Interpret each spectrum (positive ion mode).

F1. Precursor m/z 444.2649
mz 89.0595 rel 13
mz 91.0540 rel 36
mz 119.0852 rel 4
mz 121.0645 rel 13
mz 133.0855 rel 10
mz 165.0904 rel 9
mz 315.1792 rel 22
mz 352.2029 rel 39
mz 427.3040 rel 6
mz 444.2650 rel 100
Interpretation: Small ions: 119.0852 C9H11+, 91.0540 C7H7+, 89.0595 C4H9O2+. Possible markers: 91.0540 (benzyl or tropylium), 89.0595 (polyethylene glycol unit). Observed at 315 s.

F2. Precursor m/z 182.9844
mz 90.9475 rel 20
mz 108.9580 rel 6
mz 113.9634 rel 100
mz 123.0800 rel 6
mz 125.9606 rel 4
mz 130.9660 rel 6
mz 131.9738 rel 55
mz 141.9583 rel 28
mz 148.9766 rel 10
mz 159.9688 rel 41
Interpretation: Reads as iron adduct ion (FeC5H7N2O2+). Confidence 0.91. Observed at 319 s.

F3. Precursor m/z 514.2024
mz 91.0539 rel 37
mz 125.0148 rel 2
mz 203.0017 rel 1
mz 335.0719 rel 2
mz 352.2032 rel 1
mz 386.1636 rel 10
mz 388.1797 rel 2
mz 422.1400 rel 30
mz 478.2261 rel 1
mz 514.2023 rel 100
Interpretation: Ranked ion formulas (unconfirmed): C20H37NO12P+, score 0.44. Small ions: 91.0539 C7H7+. Possible markers: 91.0539 (benzyl or tropylium). Observed at 312 s.

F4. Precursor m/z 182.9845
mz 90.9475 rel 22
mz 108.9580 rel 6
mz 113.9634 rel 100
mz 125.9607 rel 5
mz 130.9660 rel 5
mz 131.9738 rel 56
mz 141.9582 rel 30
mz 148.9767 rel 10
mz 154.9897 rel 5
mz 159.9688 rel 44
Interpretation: Reads as iron adduct ion (FeC5H7N2O2+). Confidence 0.91. Observed at 303 s.

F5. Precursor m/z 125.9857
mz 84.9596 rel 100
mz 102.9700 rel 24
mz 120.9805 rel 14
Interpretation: Reads as calcium adduct ion (CaC3H4NO2+). Confidence 0.65. Observed at 332 s.

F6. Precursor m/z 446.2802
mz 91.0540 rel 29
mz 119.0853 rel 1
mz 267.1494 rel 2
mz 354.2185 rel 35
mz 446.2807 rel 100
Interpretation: [M]+ of C27H41ClNO2; best candidate, uncertain: Strepthonium A, CC(C)(C)CC(C)(C)c1ccc(OCCOCC[N+](C)(C)Cc2ccccc2)c(Cl)c1. Likely class: Benzene and substituted derivatives. Confidence 0.65. Observed at 330 s.
Ranked candidates for C27H41ClNO2 [M]+: 0.65 Strepthonium A, CC(C)(C)CC(C)(C)c1ccc(OCCOCC[N+](C)(C)Cc2ccccc2)c(Cl)c1 | 0.35 other

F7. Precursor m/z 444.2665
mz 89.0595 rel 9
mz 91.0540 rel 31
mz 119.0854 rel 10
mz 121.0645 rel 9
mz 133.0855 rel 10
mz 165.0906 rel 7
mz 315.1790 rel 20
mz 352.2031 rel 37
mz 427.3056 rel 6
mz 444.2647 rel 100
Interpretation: Small ions: 119.0854 C9H11+, 91.0540 C7H7+, 89.0595 C4H9O2+. Possible markers: 91.0540 (benzyl or tropylium), 89.0595 (polyethylene glycol unit). Observed at 316 s.

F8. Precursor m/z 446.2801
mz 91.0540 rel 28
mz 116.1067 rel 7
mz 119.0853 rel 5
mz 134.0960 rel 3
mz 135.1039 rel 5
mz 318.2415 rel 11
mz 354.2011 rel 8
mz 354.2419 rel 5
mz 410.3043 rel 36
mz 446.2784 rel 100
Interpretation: Best ion formula, uncertain: C27H41ClNO2+. This scan alone may not settle the call. Confidence 0.86. Observed at 301 s.

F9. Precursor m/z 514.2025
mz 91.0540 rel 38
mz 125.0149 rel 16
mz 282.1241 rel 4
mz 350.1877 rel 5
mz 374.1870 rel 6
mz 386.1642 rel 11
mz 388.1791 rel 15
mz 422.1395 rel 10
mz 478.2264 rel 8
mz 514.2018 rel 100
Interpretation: Neutral losses: HCl to 478.2264. Small ions: 91.0540 C7H7+. Possible markers: 91.0540 (benzyl or tropylium). Observed at 306 s.

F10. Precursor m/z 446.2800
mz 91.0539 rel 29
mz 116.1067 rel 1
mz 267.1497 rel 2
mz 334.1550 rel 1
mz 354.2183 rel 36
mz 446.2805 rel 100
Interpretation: [M]+ of C27H41ClNO2; best candidate, uncertain: Strepthonium A, CC(C)(C)CC(C)(C)c1ccc(OCCOCC[N+](C)(C)Cc2ccccc2)c(Cl)c1. Confidence 0.65. Observed at 311 s.
Ranked candidates for C27H41ClNO2 [M]+: 0.65 Strepthonium A, CC(C)(C)CC(C)(C)c1ccc(OCCOCC[N+](C)(C)Cc2ccccc2)c(Cl)c1 | 0.35 other

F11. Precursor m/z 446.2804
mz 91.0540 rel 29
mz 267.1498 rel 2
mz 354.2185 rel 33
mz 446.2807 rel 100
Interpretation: Fragments: 354.2185 C20H33ClNO2+, 91.0540 C7H7+. [M]+ of C27H41ClNO2; best candidate, uncertain: Strepthonium A, CC(C)(C)CC(C)(C)c1ccc(OCCOCC[N+](C)(C)Cc2ccccc2)c(Cl)c1. Likely class: Benzene and substituted derivatives. Confidence 0.65. Observed at 324 s.
Ranked candidates for C27H41ClNO2 [M]+: 0.65 Strepthonium A, CC(C)(C)CC(C)(C)c1ccc(OCCOCC[N+](C)(C)Cc2ccccc2)c(Cl)c1 | 0.35 other

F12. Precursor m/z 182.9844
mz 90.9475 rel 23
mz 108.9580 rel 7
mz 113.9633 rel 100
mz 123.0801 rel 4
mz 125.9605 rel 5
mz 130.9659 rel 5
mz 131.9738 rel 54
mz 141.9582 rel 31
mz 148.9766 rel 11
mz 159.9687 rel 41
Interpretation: Reads as inorganic or metal-containing ion. Confidence 0.80. Observed at 298 s.

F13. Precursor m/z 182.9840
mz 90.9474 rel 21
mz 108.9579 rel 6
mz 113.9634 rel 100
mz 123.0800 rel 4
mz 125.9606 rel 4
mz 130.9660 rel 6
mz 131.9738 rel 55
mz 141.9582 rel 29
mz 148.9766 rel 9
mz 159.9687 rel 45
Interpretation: Reads as inorganic or metal-containing ion. Confidence 0.80. Observed at 313 s.

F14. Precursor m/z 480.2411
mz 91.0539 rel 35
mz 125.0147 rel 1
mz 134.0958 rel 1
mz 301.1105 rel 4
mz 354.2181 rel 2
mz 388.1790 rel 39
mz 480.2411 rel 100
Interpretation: Ranked ion formulas (unconfirmed): C25H38NO6S+, score 0.20. Small ions: 91.0539 C7H7+. Possible markers: 91.0539 (benzyl or tropylium). Observed at 324 s.

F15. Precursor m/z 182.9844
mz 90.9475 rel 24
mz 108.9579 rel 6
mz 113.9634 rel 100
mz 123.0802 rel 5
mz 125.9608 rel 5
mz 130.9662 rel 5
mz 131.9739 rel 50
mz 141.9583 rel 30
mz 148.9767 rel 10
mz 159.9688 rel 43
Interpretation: Reads as iron adduct ion (FeC5H7N2O2+). Confidence 0.91. Observed at 325 s.

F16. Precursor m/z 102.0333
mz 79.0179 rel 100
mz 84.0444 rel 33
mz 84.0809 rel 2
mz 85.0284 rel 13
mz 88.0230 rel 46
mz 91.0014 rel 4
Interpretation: No confident match or formula. Observed at 327 s.

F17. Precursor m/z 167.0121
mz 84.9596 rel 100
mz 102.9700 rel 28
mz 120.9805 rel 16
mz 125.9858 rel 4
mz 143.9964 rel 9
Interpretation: Reads as inorganic or metal-containing ion. Confidence 0.80. Observed at 299 s.

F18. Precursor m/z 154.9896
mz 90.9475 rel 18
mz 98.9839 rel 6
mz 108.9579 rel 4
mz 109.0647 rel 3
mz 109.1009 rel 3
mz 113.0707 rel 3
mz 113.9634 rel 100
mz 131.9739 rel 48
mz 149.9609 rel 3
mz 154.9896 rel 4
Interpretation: Reads as inorganic or metal-containing ion. Confidence 0.80. Observed at 305 s.

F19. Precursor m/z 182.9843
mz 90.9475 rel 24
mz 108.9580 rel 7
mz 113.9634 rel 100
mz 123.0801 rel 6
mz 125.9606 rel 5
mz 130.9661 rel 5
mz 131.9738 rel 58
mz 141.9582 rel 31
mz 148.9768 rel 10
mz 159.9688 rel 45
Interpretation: Reads as iron adduct ion (FeC5H7N2O2+). Confidence 0.91. Observed at 331 s.

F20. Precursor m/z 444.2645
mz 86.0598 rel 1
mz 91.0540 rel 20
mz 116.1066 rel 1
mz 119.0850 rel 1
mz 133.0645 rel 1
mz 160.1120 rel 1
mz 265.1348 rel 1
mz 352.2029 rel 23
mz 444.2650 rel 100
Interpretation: Ranked ion formulas (unconfirmed): C26H39NO3P+, score 0.21. Small ions: 160.1120 C11H14N+, 119.0850 C9H11+, 91.0540 C7H7+. Possible markers: 91.0540 (benzyl or tropylium). Observed at 308 s.

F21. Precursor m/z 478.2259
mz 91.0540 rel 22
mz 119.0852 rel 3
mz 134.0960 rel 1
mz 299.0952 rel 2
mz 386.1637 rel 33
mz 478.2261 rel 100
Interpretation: Best ion formula, uncertain: C34H28N3+. Confidence 0.52. Observed at 322 s.
Ranked candidates for C34H27N3 [M+H]+: 0.10 Nc1c2c(nc3c1c(-c1ccccc1)c(-c1ccccc1)n3Cc1ccccc1)-c1ccccc1CC2 | 0.90 other

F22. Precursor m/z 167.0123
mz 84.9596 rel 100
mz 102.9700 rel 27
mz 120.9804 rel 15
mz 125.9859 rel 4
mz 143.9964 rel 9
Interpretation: Reads as inorganic or metal-containing ion. Confidence 0.80. Observed at 304 s.

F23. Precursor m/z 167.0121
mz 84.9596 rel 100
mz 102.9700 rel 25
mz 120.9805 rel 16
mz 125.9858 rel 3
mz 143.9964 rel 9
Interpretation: Reads as inorganic or metal-containing ion. Confidence 0.80. Observed at 327 s.

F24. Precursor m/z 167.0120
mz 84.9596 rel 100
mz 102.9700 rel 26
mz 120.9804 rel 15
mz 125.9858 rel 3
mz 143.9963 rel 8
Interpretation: Reads as inorganic or metal-containing ion. Confidence 0.80. Observed at 313 s.

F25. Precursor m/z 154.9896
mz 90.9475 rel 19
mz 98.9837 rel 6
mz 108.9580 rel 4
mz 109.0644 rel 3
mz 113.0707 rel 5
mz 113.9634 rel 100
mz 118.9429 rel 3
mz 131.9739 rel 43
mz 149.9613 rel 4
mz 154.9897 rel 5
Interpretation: Reads as inorganic or metal-containing ion. Confidence 0.80. Observed at 314 s.

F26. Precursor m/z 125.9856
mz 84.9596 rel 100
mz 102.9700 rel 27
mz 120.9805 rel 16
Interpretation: Reads as calcium adduct ion (CaC3H4NO2+). Confidence 0.65. Observed at 314 s.

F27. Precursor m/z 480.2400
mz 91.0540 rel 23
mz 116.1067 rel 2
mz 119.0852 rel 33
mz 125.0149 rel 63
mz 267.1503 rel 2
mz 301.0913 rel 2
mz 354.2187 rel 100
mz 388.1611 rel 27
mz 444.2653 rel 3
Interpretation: Small ions: 119.0852 C9H11+, 91.0540 C7H7+. Possible markers: 91.0540 (benzyl or tropylium). Observed at 320 s.

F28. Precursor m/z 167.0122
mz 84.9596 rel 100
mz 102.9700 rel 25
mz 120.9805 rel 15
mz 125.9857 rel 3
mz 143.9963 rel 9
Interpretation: Reads as inorganic or metal-containing ion. Confidence 0.80. Observed at 321 s.

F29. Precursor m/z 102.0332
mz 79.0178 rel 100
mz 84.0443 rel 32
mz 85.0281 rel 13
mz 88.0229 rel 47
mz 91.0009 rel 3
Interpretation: Unassigned. Observed at 313 s.

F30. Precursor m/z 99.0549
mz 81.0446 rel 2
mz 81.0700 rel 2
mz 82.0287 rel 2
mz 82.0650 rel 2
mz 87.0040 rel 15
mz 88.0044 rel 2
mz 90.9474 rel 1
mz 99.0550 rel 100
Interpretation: Fragment formulas: 82.0287 C4H4NO+, 81.0446 C4H5N2+. C4H7N2O+; most likely C4H6N2O as [M+H]+. No structure assigned. Observed at 300 s.

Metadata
Species: Homo sapiens
Mass spectrometer: Q Exactive
Preparation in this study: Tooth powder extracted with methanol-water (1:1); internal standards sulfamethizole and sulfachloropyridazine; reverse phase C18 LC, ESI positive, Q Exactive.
Extract: methanol-water (1:1)
Material: tooth powder
Method: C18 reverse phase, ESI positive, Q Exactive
Clinical group: no disease reported
Study: phase2 1000 teeth
Repository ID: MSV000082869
